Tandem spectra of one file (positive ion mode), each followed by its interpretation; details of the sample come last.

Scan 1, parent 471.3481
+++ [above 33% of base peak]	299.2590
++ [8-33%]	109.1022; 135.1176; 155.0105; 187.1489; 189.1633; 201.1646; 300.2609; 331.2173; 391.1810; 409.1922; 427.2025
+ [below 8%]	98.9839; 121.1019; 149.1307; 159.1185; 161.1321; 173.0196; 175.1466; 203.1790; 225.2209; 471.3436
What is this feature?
Tentative composition C30H47O4+. A better scan would help confirm this. Confidence 0.79. Retention 6.3 min.
Peak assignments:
471.3436 C30H47O4+ (precursor)
299.2590 C18H35O3+ loss of C12H12O
201.1646 C15H21+
187.1489 C14H19+
161.1321 C12H17+
135.1176 C10H15+
121.1019 C9H13+
109.1022 C8H13+

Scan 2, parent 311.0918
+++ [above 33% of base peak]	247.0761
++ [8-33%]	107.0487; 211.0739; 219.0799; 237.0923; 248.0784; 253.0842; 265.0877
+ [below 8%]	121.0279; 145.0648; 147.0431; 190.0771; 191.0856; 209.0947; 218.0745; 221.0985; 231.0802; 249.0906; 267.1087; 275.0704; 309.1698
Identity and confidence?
C18H15O5+; most likely C18H14O5 as [M+H]+. No structure assigned. Confidence 0.86. Retention 3.5 min.
Peak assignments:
275.0704 C18H11O3+ loss of 2 H2O
247.0761 C17H11O2+ loss of CH2O2 + H2O
237.0923 C16H13O2+ loss of C2H2O3
231.0802 C17H11O+ loss of CH4O4
191.0856 C15H11+ loss of C3H4O5
145.0648 C10H9O+ loss of C8H6O4
121.0279 C7H5O2+ loss of C11H10O3
107.0487 C7H7O+

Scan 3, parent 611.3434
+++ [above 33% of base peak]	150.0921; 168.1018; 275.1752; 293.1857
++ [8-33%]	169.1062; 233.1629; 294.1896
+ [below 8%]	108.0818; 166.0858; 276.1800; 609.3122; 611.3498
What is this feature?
Tentative composition C33H47N4O7+. A better scan would help confirm this. Retention 4.8 min.

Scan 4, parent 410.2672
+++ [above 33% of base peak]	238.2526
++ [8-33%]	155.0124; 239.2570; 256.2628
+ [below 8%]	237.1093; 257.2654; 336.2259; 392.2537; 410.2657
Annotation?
Tentative composition C19H41NO6P+. A better scan would help confirm this. Retention 6.0 min.

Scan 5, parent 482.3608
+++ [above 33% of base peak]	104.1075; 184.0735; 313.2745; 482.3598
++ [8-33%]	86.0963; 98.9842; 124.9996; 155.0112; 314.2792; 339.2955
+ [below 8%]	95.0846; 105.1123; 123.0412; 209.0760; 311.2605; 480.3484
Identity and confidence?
Probably LPC O-16:0, C24H52NO6P, as [M+H]+. Confidence 0.71. Retention 6.7 min.
Peak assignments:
482.3598 C24H53NO6P+ (precursor)
313.2745 C19H37O3+ loss of C5H16NO3P
184.0735 C5H15NO4P+
155.0112 C3H8O5P+
124.9996 C2H6O4P+
104.1075 C5H14NO+
98.9842 H4O4P+
86.0963 C5H12N+

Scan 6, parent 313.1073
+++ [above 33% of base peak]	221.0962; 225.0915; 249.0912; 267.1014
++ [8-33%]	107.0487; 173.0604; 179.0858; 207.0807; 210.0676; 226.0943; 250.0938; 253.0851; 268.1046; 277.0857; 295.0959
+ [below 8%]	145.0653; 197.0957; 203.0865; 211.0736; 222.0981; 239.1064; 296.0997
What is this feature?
C18H17O5+; most likely C18H16O5 as [M+H]+. No structure assigned. Confidence 0.90. Retention 3.7 min.
Peak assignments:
277.0857 C18H13O3+ loss of 2 H2O
267.1014 C17H15O3+ loss of CH2O2
249.0912 C17H13O2+ loss of CH2O2 + H2O
239.1064 C16H15O2+ loss of C2H2O3
225.0915 C15H13O2+ loss of C3H4O3
221.0962 C16H13O+ loss of C2H4O4
210.0676 C14H10O2+•
207.0807 C15H11O+ loss of C3H6O4
203.0865 C16H11+ loss of C2H6O5
197.0957 C14H13O+ loss of C4H4O4
179.0858 C14H11+ loss of C4H6O5
173.0604 C11H9O2+ loss of C7H8O3
145.0653 C10H9O+ loss of C8H8O4
107.0487 C7H7O+

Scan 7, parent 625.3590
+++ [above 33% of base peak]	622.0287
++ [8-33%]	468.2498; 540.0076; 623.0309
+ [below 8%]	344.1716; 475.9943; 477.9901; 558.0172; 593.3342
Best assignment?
Composition C34H49N4O7+; not identified further. A better scan would help confirm this. Some main peaks are unassigned, so the spectrum may be mixed. Retention 4.1 min.

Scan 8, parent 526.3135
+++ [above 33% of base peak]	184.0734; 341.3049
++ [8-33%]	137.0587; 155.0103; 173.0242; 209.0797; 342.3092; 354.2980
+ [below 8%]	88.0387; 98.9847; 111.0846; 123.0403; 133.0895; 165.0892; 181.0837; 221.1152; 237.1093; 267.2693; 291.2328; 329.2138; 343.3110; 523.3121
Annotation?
Composition C24H49NO9P+; not identified further. Retention 7.1 min.

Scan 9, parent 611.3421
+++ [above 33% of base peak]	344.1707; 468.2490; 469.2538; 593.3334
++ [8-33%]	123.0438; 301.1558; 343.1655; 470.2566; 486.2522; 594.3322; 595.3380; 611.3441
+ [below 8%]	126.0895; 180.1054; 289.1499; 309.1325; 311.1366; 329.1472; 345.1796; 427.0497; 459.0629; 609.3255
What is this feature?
C33H47N4O7+; most likely C33H46N4O7 as [M+H]+. No structure assigned. Retention 4.0 min.

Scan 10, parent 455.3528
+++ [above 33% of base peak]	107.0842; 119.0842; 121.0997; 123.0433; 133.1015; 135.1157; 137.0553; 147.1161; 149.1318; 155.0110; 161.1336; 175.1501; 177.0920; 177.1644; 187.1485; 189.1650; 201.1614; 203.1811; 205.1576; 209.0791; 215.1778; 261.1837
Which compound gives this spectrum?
C30H47O3+; most likely C30H46O3 as [M+H]+. No structure assigned. Retention 6.7 min.

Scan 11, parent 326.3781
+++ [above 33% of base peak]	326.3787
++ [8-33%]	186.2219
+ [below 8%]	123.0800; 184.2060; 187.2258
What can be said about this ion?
[M]+ of C22H48N; probably Didecyl-dimethylammonium, CCCCCCCCCC[N+](C)(C)CCCCCCCCCC or a near isomer. Class: Organonitrogen compounds. A better scan would help confirm this. Confidence 0.88. Retention 7.4 min.
Chance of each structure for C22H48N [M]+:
Didecyl-dimethylammonium, CCCCCCCCCC[N+](C)(C)CCCCCCCCCC: 39%
other: 61%
Peak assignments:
326.3787 C22H48N+ (precursor)
186.2219 C12H28N+ loss of C10H20
184.2060 C12H26N+ loss of C10H22

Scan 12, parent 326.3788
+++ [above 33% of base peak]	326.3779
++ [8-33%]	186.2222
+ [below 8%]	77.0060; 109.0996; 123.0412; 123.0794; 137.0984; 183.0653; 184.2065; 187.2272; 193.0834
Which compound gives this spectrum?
[M]+ of C22H48N; probably Didecyl-dimethylammonium, CCCCCCCCCC[N+](C)(C)CCCCCCCCCC or a near isomer. A better scan would help confirm this. Confidence 0.88. Retention 7.4 min.
Chance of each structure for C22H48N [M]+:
Didecyl-dimethylammonium, CCCCCCCCCC[N+](C)(C)CCCCCCCCCC: 39%
other: 61%
Peak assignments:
326.3779 C22H48N+ (precursor)
186.2222 C12H28N+ loss of C10H20
184.2065 C12H26N+ loss of C10H22

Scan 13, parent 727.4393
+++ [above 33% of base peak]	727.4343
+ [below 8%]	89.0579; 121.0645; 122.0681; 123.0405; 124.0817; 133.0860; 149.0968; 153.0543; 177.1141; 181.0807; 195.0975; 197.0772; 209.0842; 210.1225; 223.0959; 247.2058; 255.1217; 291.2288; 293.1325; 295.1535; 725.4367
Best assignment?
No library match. No formula scored well. By mass alone: 149.0968 C10H13O+, 133.0860 C6H13O3+. Often a marker: 133.0860 (polyethylene glycol unit); isomers are possible. Retention 6.9 min.

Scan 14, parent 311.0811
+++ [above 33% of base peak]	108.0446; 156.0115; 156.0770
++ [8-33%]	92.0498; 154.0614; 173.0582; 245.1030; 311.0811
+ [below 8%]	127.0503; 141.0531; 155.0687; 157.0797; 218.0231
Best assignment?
[M+H]+ of C12H14N4O4S, probably Sulfadimethoxine, COc1cc(NS(=O)(=O)c2ccc(N)cc2)nc(OC)n1. Class: Benzene and substituted derivatives. Confidence 0.79. Retention 3.9 min.
Chance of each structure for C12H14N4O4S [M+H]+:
Sulfadimethoxine, COc1cc(NS(=O)(=O)c2ccc(N)cc2)nc(OC)n1: 79%
sulphamoprine, COc1cc(OC)nc(NS(=O)(=O)c2ccc(N)cc2)n1: 9%
Sulfadoxine, COc1ncnc(NS(=O)(=O)c2ccc(N)cc2)c1OC: 5%
other: 7%
Peak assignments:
311.0811 C12H15N4O4S+ (precursor)
218.0231 C6H8N3O4S+ loss of C6H7N
156.0770 C6H10N3O2+ loss of C6H5NO2S
156.0115 C6H6NO2S+ loss of C6H9N3O2
154.0614 C6H8N3O2+ loss of C6H7NO2S
127.0503 C5H7N2O2+ loss of C7H8N2O2S
108.0446 C6H6NO+
92.0498 C6H6N+

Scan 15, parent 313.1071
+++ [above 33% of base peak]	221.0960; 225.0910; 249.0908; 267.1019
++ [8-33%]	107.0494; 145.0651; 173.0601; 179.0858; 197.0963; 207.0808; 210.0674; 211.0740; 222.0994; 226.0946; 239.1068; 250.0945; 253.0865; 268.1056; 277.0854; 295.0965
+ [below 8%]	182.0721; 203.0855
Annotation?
C18H17O5+; most likely C18H16O5 as [M+H]+. No structure assigned. Confidence 0.90. Retention 3.7 min.
Peak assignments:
295.0965 C18H15O4+ loss of H2O
267.1019 C17H15O3+ loss of CH2O2
253.0865 C16H13O3+ loss of C2H4O2
249.0908 C17H13O2+ loss of CH2O2 + H2O
239.1068 C16H15O2+ loss of C2H2O3
225.0910 C15H13O2+ loss of C3H4O3
221.0960 C16H13O+ loss of C2H4O4
210.0674 C14H10O2+•
207.0808 C15H11O+ loss of C3H6O4
203.0855 C16H11+ loss of C2H6O5
197.0963 C14H13O+ loss of C4H4O4
179.0858 C14H11+ loss of C4H6O5
173.0601 C11H9O2+ loss of C7H8O3
145.0651 C10H9O+ loss of C8H8O4
107.0494 C7H7O+

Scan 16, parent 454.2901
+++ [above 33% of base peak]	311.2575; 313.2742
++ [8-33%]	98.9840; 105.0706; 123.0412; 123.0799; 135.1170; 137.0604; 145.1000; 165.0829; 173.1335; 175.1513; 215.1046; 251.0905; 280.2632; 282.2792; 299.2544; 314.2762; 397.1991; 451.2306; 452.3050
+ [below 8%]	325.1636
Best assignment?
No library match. No formula scored well. By mass alone: 135.1170 C10H15+, 105.0706 C8H9+. Retention 6.3 min.

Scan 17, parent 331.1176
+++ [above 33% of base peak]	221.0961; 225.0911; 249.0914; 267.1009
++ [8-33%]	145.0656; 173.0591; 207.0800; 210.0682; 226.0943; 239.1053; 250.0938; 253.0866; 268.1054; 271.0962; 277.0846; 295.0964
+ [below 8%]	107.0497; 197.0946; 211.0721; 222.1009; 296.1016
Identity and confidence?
Tentative composition C18H19O6+. Another ion of the same compound would help confirm this. Confidence 0.90. Retention 3.8 min.
Peak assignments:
295.0964 C18H15O4+ loss of 2 H2O
253.0866 C16H13O3+ loss of C2H6O3
249.0914 C17H13O2+ loss of CH6O4
225.0911 C15H13O2+ loss of C3H6O4
221.0961 C16H13O+ loss of C2H6O5
145.0656 C10H9O+ loss of C8H10O5
107.0497 C7H7O+

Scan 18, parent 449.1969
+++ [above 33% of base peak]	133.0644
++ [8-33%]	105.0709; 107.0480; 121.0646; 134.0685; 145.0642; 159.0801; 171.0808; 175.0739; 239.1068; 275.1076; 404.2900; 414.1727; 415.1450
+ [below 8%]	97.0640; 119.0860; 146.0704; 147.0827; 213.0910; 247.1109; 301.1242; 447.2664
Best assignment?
Tentative composition C27H29O6+. A better scan would help confirm this. Confidence 0.77. Retention 4.4 min.
Peak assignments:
275.1076 C19H15O2+ loss of C8H14O4
239.1068 C16H15O2+
213.0910 C14H13O2+
171.0808 C12H11O+
159.0801 C11H11O+
133.0644 C9H9O+
121.0646 C8H9O+
119.0860 C9H11+
105.0709 C8H9+

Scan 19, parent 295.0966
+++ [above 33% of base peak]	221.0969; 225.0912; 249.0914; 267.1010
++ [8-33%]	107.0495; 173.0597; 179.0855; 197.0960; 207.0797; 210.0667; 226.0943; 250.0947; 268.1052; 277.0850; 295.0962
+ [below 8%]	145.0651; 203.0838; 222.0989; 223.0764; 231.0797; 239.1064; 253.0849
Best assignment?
Composition C18H15O4+; not identified further. Confidence 1.00. Retention 3.7 min.
Peak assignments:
295.0962 C18H15O4+ (precursor)
249.0914 C17H13O2+ loss of CH2O2
239.1064 C16H15O2+ loss of C2O2
225.0912 C15H13O2+ loss of C3H2O2
223.0764 C15H11O2+ loss of C3H4O2
221.0969 C16H13O+ loss of C2H2O3
197.0960 C14H13O+ loss of C4H2O3
179.0855 C14H11+ loss of C4H4O4
173.0597 C11H9O2+ loss of C7H6O2
145.0651 C10H9O+ loss of C8H6O3
107.0495 C7H7O+ loss of C11H8O3

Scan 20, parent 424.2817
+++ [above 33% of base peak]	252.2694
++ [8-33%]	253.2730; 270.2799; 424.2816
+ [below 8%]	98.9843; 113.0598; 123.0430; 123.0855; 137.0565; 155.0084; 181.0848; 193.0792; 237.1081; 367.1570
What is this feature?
Tentative composition C20H43NO6P+. A better scan would help confirm this. Confidence 0.76. Retention 6.2 min.
Peak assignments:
424.2816 C20H43NO6P+ (precursor)
270.2799 C17H36NO+ loss of C3H7O5P
252.2694 C17H34N+ loss of C3H9O6P
113.0598 C6H9O2+
98.9843 H4O4P+

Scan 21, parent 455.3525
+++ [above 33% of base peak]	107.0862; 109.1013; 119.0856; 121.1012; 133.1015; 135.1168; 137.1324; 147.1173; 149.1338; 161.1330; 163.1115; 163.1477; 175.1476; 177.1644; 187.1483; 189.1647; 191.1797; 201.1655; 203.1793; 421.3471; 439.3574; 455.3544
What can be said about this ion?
Composition C30H47O3+; not identified further. Class: Prenol lipids. Confidence 1.00. Retention 7.9 min.
Chance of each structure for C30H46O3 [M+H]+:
Betulonic acid, C=C(C)C1CCC2(C(=O)O)CCC3(C)C(CCC4C5(C)CCC(=O)C(C)(C)C5CCC43C)C12: 10%
3-Hydroxy-11-ursen-28,13-olide, CC1CCC23CCC4(C)C5(C)CCC6C(C)(C)C(O)CCC6(C)C5C=CC4(OC2=O)C3C1C: 4%
other: 86%
Peak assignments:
455.3544 C30H47O3+ (precursor)
203.1793 C15H23+
191.1797 C14H23+
189.1647 C14H21+
187.1483 C14H19+
177.1644 C13H21+
163.1477 C12H19+
163.1115 C11H15O+
161.1330 C12H17+
149.1338 C11H17+
147.1173 C11H15+
137.1324 C10H17+
135.1168 C10H15+
133.1015 C10H13+
121.1012 C9H13+
119.0856 C9H11+
109.1013 C8H13+
107.0862 C8H11+

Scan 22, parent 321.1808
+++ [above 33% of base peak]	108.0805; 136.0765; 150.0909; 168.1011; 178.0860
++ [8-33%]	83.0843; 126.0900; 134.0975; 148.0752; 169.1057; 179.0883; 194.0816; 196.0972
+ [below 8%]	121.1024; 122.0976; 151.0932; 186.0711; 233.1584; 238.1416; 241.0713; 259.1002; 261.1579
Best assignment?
Tentative composition C17H25N2O4+. The call may need more than this one scan. Confidence 0.57. Retention 4.0 min.
Peak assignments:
196.0972 C10H14NO3+ loss of C7H11NO
194.0816 C10H12NO3+ loss of C7H13NO
178.0860 C10H12NO2+ loss of C7H13NO2
150.0909 C9H12NO+ loss of C8H13NO3
148.0752 C9H10NO+ loss of C8H15NO3
136.0765 C8H10NO+ loss of C9H15NO3
134.0975 C9H12N+ loss of C8H13NO4
122.0976 C8H12N+ loss of C9H13NO4
121.1024 C9H13+
108.0805 C7H10N+

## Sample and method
Source: Ceratotherium simum simum
MS platform: maXis
Preparation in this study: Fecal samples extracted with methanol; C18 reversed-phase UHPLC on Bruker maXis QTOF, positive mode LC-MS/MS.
Material: feces
Extract: methanol
Method: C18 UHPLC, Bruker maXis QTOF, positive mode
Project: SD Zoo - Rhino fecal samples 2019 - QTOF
Keywords: rhino, transition, fecal metabolome
Accession: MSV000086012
